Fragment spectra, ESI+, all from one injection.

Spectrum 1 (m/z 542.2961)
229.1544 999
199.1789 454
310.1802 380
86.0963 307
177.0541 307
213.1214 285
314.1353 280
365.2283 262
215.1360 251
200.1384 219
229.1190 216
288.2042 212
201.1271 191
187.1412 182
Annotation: By mass alone: 86.0963 C5H12N+. Commonly read as 86.0963 (leucine or isoleucine immonium), though other structures fit. No confident formula. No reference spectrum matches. Retention time: 3.3 min.

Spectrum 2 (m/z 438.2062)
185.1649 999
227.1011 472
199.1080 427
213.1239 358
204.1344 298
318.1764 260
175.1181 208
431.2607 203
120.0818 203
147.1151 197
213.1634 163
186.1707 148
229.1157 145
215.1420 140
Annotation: No confident formula. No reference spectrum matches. Retention time: 3.4 min.

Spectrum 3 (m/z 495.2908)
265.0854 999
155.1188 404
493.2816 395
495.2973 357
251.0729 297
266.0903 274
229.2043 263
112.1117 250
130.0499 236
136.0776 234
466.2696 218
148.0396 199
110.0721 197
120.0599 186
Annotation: By mass alone: 130.0499 C5H8NO3+, 112.1117 C7H14N+. No confident formula. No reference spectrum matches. Retention time: 3.4 min.

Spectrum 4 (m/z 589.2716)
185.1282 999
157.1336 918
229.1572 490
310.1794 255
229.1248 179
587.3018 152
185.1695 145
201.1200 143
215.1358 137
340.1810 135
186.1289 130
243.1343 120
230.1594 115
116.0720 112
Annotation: By mass alone: 157.1336 C8H17N2O+. No confident formula. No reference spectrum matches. Retention time: 3.4 min.

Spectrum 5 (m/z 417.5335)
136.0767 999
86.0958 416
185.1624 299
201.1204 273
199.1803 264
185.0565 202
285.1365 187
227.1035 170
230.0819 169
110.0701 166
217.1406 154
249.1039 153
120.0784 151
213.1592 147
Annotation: By mass alone: 86.0958 C5H12N+. No confident formula. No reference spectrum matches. Retention time: 3.5 min.

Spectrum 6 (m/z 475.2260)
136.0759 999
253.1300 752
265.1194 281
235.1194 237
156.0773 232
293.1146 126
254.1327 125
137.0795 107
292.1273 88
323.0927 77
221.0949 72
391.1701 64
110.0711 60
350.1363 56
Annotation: By mass alone: 136.0759 C8H10NO+, 110.0711 C5H8N3+. Commonly read as 136.0759 (tyrosine immonium), though other structures fit. No confident formula. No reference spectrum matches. Retention time: 3.5 min.

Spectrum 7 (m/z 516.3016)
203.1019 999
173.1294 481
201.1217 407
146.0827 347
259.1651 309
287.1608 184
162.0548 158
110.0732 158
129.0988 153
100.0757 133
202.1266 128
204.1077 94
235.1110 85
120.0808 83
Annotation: Likely formula C23H41N5O8 ([M+H]+, ion C23H42N5O8+). This scan alone may not settle the call. Retention time: 3.5 min.
Fragment ions: 100.0757: C5H10NO+; 146.0827: C9H10N2+•; 162.0548: C9H8NO2+; 203.1019: C8H15N2O4+; 235.1110: C17H15O+; 259.1651: C12H23N2O4+; 287.1608: C13H23N2O5+

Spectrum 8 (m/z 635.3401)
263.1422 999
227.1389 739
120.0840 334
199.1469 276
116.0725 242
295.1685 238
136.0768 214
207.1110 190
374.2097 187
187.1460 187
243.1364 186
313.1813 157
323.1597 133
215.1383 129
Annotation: No confident formula. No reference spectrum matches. Retention time: 3.6 min.

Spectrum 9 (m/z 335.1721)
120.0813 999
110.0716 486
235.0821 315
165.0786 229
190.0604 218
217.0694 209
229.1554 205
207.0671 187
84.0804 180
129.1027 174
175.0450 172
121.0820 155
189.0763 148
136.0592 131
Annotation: By mass alone: 129.1027 C6H13N2O+, 84.0804 C5H10N+. Commonly read as 84.0804 (lysine or pipecolate immonium), though other structures fit. Formula candidates: C16H23N4O4+ (score 0.20, explains 66%). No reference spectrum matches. Retention time: 3.6 min.

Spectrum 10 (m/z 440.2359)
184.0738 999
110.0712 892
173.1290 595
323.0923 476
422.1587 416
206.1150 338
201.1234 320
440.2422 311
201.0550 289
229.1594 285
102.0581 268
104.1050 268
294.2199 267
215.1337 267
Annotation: By mass alone: 110.0712 C5H8N3+. Commonly read as 110.0712 (histidine immonium), though other structures fit. No confident formula. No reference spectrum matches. Retention time: 3.6 min.

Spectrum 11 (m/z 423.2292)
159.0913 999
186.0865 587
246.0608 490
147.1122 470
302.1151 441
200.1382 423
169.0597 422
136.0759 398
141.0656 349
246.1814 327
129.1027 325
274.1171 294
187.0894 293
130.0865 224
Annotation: By mass alone: 169.0597 C7H9N2O3+, 159.0913 C10H11N2+, 147.1122 C6H15N2O2+, 141.0656 C6H9N2O2+, 136.0759 C8H10NO+, 130.0865 C6H12NO2+, 129.1027 C6H13N2O+. Commonly read as 159.0913 (tryptophan immonium), 136.0759 (tyrosine immonium), though other structures fit. No confident formula. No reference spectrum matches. Retention time: 3.6 min.

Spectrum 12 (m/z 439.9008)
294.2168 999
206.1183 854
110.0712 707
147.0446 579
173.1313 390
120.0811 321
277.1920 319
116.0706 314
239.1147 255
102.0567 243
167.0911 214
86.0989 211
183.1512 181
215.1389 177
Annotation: By mass alone: 116.0706 C5H10NO2+, 110.0712 C5H8N3+. Commonly read as 110.0712 (histidine immonium), though other structures fit. No confident formula. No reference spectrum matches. Retention time: 3.6 min.

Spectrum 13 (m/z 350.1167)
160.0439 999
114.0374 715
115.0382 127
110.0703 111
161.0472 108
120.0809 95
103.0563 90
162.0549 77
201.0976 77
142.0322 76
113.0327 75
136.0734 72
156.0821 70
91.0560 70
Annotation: Best ion formula, uncertain: C16H20N3O4S+. Retention time: 3.6 min.

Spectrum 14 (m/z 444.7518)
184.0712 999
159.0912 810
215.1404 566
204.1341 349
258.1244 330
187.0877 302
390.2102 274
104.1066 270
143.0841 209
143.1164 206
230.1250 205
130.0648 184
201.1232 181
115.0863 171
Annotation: By mass alone: 159.0912 C10H11N2+, 130.0648 C9H8N+, 115.0863 C5H11N2O+, 104.1066 C5H14NO+. Commonly read as 159.0912 (tryptophan immonium), 130.0648 (indole methylene), 104.1066 (choline), though other structures fit. No confident formula. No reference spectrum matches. Retention time: 3.7 min.

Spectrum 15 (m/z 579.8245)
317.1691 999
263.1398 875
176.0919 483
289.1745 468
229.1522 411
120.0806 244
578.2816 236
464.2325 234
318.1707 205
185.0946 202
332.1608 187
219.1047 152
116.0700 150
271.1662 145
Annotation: By mass alone: 116.0700 C5H10NO2+. No confident formula. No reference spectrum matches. Retention time: 3.7 min.

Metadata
Organism: Mus musculus
Instrument: maXis
Study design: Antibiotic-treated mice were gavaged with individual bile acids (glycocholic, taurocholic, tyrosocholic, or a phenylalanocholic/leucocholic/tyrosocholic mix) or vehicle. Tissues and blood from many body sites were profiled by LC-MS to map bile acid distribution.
Health: healthy
Background: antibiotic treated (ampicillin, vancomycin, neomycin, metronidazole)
Treatment: vehicle gavage
Extract: methanol-water (7:3)
Material: caecum
Method: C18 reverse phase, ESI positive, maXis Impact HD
Project: Antibiotic Mice All Tissue
Tags: Antibiotics, Bile Acids, Mice tissue
